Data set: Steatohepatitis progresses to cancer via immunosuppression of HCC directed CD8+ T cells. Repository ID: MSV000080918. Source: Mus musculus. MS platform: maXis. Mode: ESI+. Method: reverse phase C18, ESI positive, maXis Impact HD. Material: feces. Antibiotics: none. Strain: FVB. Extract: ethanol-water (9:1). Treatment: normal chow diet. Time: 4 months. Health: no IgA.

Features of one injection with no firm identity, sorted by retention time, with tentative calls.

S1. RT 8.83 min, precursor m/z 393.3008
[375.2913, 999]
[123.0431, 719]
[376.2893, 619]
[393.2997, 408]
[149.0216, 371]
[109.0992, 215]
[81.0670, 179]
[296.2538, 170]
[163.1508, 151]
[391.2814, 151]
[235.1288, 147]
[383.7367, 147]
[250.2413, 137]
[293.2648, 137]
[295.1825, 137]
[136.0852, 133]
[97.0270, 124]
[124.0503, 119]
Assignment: Best ion formula, uncertain: C24H41O4+. This scan alone may not settle the call. Some main peaks are unassigned, so the spectrum may be mixed.

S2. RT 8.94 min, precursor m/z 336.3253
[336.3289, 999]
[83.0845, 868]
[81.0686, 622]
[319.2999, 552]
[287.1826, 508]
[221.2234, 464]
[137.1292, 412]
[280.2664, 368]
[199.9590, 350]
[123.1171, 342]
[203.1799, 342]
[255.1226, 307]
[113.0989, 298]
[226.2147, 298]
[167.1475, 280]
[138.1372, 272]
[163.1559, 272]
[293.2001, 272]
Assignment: Mass differences fit NH3 to 319.2999. Low-mass fragments fit 123.1171 C9H15+. No confident formula. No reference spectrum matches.

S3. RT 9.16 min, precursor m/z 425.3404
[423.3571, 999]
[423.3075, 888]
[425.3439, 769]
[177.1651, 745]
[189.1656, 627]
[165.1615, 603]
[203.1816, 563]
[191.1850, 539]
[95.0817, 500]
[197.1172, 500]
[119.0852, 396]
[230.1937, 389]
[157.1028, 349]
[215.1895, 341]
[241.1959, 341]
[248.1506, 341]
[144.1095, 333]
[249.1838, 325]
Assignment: Low-mass fragments fit 119.0852 C9H11+. No confident formula. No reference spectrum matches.
